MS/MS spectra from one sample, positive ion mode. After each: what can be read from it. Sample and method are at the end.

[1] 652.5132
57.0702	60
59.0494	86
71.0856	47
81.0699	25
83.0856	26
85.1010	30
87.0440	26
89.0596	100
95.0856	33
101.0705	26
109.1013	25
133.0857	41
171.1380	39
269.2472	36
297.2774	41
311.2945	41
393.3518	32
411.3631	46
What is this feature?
Small ions: 171.1380 C10H19O2+, 133.0857 C6H13O3+, 109.1013 C8H13+, 101.0705 C4H9N2O+, 95.0856 C7H11+, 89.0596 C4H9O2+, 87.0440 C4H7O2+, 85.1010 C6H13+, 83.0856 C6H11+, 81.0699 C6H9+, 71.0856 C5H11+, 59.0494 C3H7O+, 57.0702 C4H9+. Retention 577 s.

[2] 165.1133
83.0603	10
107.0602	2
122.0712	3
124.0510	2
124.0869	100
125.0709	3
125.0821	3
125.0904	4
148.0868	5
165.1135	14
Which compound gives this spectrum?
Composition C8H13N4+; not identified further. This scan alone may not settle the call. Retention 582 s.
Peaks:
- 165.1135 = precursor
- 148.0868 = C8H10N3+ loss of NH3
- 124.0869 = C6H10N3+ loss of C2H3N
- 83.0603 = C4H7N2+ loss of C4H6N2

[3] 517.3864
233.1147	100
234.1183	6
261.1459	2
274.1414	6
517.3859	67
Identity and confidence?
Likely formula C30H54O5 ([M+Na]+, ion C30H54NaO5+). Retention 582 s.
Peaks:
- 517.3859 = precursor
- 233.1147 = C12H18NaO3+

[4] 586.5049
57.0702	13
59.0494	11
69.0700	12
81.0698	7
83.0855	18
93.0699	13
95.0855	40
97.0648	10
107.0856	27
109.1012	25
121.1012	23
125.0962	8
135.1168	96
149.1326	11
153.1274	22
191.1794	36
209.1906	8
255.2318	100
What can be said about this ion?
Candidate ion formulas, none certain: C34H68NO6+, score 0.70. If right, neutral C34H64O6, [M+NH4]+. Under C34H68NO6+: fragment formulas: 255.2318 C16H31O2+, 209.1906 C14H25O+, 191.1794 C14H23+, 153.1274 C10H17O+, 149.1326 C11H17+, 135.1168 C10H15+, 125.0962 C8H13O+, 121.1012 C9H13+, 109.1012 C8H13+, 107.0856 C8H11+, 97.0648 C6H9O+, 95.0855 C7H11+, 93.0699 C7H9+, 83.0855 C6H11+, 81.0698 C6H9+, 69.0700 C5H9+, 59.0494 C3H7O+, 57.0702 C4H9+. Retention 600 s.

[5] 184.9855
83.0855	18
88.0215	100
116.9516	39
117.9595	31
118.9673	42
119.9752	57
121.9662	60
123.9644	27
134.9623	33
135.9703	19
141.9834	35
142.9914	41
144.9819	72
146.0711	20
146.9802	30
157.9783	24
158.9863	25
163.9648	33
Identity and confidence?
No annotation. Retention 607 s.

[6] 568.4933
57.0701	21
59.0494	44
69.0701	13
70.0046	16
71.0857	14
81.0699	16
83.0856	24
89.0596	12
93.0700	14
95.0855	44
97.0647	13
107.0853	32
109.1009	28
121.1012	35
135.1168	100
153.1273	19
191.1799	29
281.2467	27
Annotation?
Tentative composition C34H66NO5+. Retention 610 s.
Peaks:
- 281.2467 = C18H33O2+
- 191.1799 = C14H23+
- 153.1273 = C10H17O+
- 135.1168 = C10H15+
- 121.1012 = C9H13+
- 109.1009 = C8H13+
- 107.0853 = C8H11+
- 97.0647 = C6H9O+
- 95.0855 = C7H11+
- 93.0700 = C7H9+
- 83.0856 = C6H11+
- 81.0699 = C6H9+
- 71.0857 = C5H11+
- 69.0701 = C5H9+
- 59.0494 = C3H7O+
- 57.0701 = C4H9+

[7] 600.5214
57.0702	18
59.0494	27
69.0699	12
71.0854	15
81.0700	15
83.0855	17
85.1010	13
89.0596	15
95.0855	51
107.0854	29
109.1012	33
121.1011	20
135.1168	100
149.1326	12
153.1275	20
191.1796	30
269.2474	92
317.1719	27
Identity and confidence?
Small ions: 153.1275 C10H17O+, 149.1326 C11H17+, 135.1168 C10H15+, 121.1011 C9H13+, 109.1012 C8H13+, 107.0854 C8H11+, 95.0855 C7H11+, 89.0596 C4H9O2+, 85.1010 C6H13+, 83.0855 C6H11+, 81.0700 C6H9+, 71.0854 C5H11+, 69.0699 C5H9+, 59.0494 C3H7O+, 57.0702 C4H9+. Candidate ion formulas, none certain: C35H70NO6+, score 0.43. Retention 610 s.

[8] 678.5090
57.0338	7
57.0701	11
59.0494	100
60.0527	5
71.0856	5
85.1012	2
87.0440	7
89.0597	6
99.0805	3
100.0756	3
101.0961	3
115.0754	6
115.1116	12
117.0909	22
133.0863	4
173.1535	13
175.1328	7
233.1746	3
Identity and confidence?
Candidate ion formulas, none certain: C43H68NO5+, score 0.58. If right, neutral C43H64O5, [M+NH4]+. Under C43H68NO5+: main product ions: 175.1328 C9H19O3+, 173.1535 C10H21O2+, 117.0909 C6H13O2+, 115.1116 C7H15O+, 115.0754 C6H11O2+, 87.0440 C4H7O2+, 71.0856 C5H11+, 59.0494 C3H7O+, 57.0701 C4H9+, 57.0338 C3H5O+. Retention 617 s.

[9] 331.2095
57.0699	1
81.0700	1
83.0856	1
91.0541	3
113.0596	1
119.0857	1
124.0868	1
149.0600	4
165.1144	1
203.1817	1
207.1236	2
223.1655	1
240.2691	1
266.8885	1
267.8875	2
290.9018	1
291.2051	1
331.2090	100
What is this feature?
Small ions: 124.0868 C6H10N3+, 119.0857 C9H11+, 113.0596 C6H9O2+, 91.0541 C7H7+, 83.0856 C6H11+, 81.0700 C6H9+, 57.0699 C4H9+. Retention 619 s.

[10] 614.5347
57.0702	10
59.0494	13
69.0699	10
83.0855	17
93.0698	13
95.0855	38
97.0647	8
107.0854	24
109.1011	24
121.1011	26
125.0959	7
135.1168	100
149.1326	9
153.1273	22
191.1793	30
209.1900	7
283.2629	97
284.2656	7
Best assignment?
Tentative composition C36H72NO6+. Retention 626 s.
Peaks:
- 283.2629 = C18H35O2+
- 209.1900 = C14H25O+
- 191.1793 = C14H23+
- 153.1273 = C10H17O+
- 149.1326 = C11H17+
- 135.1168 = C10H15+
- 125.0959 = C8H13O+
- 121.1011 = C9H13+
- 109.1011 = C8H13+
- 107.0854 = C8H11+
- 97.0647 = C6H9O+
- 95.0855 = C7H11+
- 93.0698 = C7H9+
- 83.0855 = C6H11+
- 69.0699 = C5H9+
- 59.0494 = C3H7O+
- 57.0702 = C4H9+

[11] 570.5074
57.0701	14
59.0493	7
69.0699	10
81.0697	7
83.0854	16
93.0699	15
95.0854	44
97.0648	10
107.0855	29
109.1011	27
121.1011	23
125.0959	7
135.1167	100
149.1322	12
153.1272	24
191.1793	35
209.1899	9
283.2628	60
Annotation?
Candidate ion formulas, none certain: C34H68NO5+, score 0.58. If right, neutral C34H64O5, [M+NH4]+. Under C34H68NO5+: fragment formulas: 283.2628 C18H35O2+, 209.1899 C14H25O+, 191.1793 C14H23+, 153.1272 C10H17O+, 149.1322 C11H17+, 135.1167 C10H15+, 125.0959 C8H13O+, 121.1011 C9H13+, 109.1011 C8H13+, 107.0855 C8H11+, 97.0648 C6H9O+, 95.0854 C7H11+, 93.0699 C7H9+, 83.0854 C6H11+, 81.0697 C6H9+, 69.0699 C5H9+, 59.0493 C3H7O+, 57.0701 C4H9+. Retention 630 s.

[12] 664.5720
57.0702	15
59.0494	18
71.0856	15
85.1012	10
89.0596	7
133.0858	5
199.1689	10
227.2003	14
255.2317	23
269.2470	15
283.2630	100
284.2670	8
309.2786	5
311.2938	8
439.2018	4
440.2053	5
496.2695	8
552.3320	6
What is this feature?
Candidate ion formulas, none certain: C37H78NO8+, score 0.53. Under C37H78NO8+: fragments: 311.2938 C20H39O2+, 309.2786 C20H37O2+, 283.2630 C18H35O2+, 269.2470 C17H33O2+, 255.2317 C16H31O2+, 227.2003 C14H27O2+, 199.1689 C12H23O2+, 85.1012 C6H13+, 71.0856 C5H11+, 59.0494 C3H7O+, 57.0702 C4H9+. Retention 641 s.

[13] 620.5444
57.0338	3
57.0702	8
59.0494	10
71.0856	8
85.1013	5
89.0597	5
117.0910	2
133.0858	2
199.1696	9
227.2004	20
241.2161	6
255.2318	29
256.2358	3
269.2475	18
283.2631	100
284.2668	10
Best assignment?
Small ions: 89.0597 C4H9O2+, 85.1013 C6H13+, 71.0856 C5H11+, 59.0494 C3H7O+, 57.0702 C4H9+. Candidate ion formulas, none certain: C35H74NO7+, score 0.36. Retention 644 s.

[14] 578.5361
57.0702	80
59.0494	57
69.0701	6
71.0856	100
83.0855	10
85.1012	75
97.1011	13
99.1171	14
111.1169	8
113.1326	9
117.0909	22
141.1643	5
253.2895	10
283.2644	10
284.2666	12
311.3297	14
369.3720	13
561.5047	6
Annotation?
Small ions: 117.0909 C6H13O2+, 113.1326 C8H17+, 111.1169 C8H15+, 99.1171 C7H15+, 97.1011 C7H13+, 85.1012 C6H13+, 83.0855 C6H11+, 71.0856 C5H11+, 69.0701 C5H9+, 59.0494 C3H7O+, 57.0702 C4H9+. Candidate ion formulas, none certain: C37H69N3Na+, score 0.13. Retention 650 s.

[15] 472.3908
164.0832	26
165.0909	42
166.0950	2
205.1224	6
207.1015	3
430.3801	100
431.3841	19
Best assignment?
Precursor loses C2H2O to 430.3801. Small ions: 165.0909 C10H13O2+. Candidate ion formulas, none certain: C27H55NO3P+, score 0.32. Retention 652 s.

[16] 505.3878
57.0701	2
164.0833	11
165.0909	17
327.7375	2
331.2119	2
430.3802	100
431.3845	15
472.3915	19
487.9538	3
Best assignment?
Tentative composition C31H53O5+. Retention 653 s.
Peaks:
- 430.3802 = C29H50O2+•
- 165.0909 = C10H13O2+
- 164.0833 = C10H12O2+•

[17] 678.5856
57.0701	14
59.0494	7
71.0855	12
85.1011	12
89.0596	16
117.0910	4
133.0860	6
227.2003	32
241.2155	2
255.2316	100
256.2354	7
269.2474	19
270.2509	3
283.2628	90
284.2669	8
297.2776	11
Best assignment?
Small ions: 133.0860 C6H13O3+, 89.0596 C4H9O2+, 85.1011 C6H13+, 71.0855 C5H11+, 59.0494 C3H7O+, 57.0701 C4H9+. Candidate ion formulas, none certain: C38H80NO8+, score 0.14. Retention 655 s.

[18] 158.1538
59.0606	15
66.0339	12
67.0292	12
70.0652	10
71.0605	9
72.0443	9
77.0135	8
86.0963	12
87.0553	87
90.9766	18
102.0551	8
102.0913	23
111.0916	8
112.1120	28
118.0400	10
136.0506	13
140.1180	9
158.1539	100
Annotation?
Likely formula C9H19NO ([M+H]+, ion C9H20NO+). Retention 658 s.

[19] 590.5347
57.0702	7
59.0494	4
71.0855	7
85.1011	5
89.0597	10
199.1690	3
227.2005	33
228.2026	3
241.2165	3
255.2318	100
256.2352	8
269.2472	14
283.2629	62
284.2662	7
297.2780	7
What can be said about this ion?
Tentative composition C34H72NO6+. Retention 667 s.
Peaks:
- 297.2780 = C19H37O2+
- 283.2629 = C18H35O2+
- 269.2472 = C17H33O2+
- 255.2318 = C16H31O2+
- 227.2005 = C14H27O2+
- 85.1011 = C6H13+
- 71.0855 = C5H11+
- 59.0494 = C3H7O+
- 57.0702 = C4H9+

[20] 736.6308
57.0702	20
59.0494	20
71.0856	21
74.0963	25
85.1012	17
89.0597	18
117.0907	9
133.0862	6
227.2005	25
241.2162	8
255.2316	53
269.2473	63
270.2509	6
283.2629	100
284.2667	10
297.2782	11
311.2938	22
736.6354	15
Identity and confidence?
Small ions: 133.0862 C6H13O3+, 117.0907 C6H13O2+, 89.0597 C4H9O2+, 85.1012 C6H13+, 74.0963 C4H12N+, 71.0856 C5H11+, 59.0494 C3H7O+, 57.0702 C4H9+. Candidate ion formulas, none certain: C41H86NO9+, score 0.09. Retention 670 s.

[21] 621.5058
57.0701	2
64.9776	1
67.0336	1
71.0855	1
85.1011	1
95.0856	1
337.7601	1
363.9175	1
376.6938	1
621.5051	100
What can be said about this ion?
Small ions: 95.0856 C7H11+, 85.1011 C6H13+, 71.0855 C5H11+, 57.0701 C4H9+. Candidate ion formulas, none certain: C36H70NaO6+, score 0.15. Retention 672 s.

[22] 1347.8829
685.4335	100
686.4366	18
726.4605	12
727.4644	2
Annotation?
Tentative composition C84H126NaO8P2+. Another ion of the same compound would help confirm this. Much of the strong signal is not assigned to this ion. Retention 675 s.

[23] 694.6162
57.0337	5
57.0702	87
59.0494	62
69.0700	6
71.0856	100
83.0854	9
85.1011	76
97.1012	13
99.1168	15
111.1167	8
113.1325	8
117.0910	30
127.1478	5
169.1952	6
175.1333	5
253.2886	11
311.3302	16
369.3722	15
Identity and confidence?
Likely formula C39H80O8 ([M+NH4]+, ion C39H84NO8+). Retention 684 s.
Possible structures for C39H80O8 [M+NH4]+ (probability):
- CCCCCCCCCCCCCCCCCCOCC(C)OCC(C)OCC(C)OCC(C)OCC(C)OCC(C)OCC(C)O (in silico) (13%)
- CCCCCCCCCCCCCCCCCCOC(C)COC(C)COC(C)COC(C)COC(C)COC(C)COC(C)CO (6%)
- something else (81%)
Peaks:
- 369.3722 = C24H49O2+
- 311.3302 = C21H43O+
- 253.2886 = C18H37+
- 175.1333 = C9H19O3+
- 169.1952 = C12H25+
- 127.1478 = C9H19+
- 117.0910 = C6H13O2+
- 113.1325 = C8H17+
- 111.1167 = C8H15+
- 99.1168 = C7H15+
- 97.1012 = C7H13+
- 85.1011 = C6H13+
- 83.0854 = C6H11+
- 71.0856 = C5H11+
- 69.0700 = C5H9+
- 59.0494 = C3H7O+
- 57.0702 = C4H9+
- 57.0337 = C3H5O+

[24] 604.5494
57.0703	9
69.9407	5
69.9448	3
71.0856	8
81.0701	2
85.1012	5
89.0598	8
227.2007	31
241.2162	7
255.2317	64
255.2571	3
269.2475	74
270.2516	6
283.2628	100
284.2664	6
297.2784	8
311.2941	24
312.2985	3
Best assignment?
Small ions: 89.0598 C4H9O2+, 85.1012 C6H13+, 71.0856 C5H11+, 57.0703 C4H9+. Candidate ion formulas, none certain: C35H74NO6+, score 0.45. Retention 689 s.

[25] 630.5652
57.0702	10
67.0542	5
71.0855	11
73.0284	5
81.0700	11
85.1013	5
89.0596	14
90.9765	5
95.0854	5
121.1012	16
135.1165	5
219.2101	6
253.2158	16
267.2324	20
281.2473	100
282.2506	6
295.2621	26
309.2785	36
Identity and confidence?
Candidate ion formulas, none certain: C37H76NO6+, score 0.73. If right, neutral C37H72O6, [M+NH4]+. Under C37H76NO6+: main product ions: 309.2785 C20H37O2+, 295.2621 C19H35O2+, 281.2473 C18H33O2+, 267.2324 C17H31O2+, 253.2158 C16H29O2+, 219.2101 C16H27+, 135.1165 C10H15+, 121.1012 C9H13+, 95.0854 C7H11+, 85.1013 C6H13+, 81.0700 C6H9+, 73.0284 C3H5O2+, 71.0855 C5H11+, 67.0542 C5H7+, 57.0702 C4H9+. Retention 697 s.

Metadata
Source given for the study: built environment
Mass spectrometer: Q Exactive
Surface location: door_handle_labOrOffice
Setting: office building
Extract: 50% ethanol
Material: metal surface swab
Method: C18 positive ESI Q Exactive Plus
Study: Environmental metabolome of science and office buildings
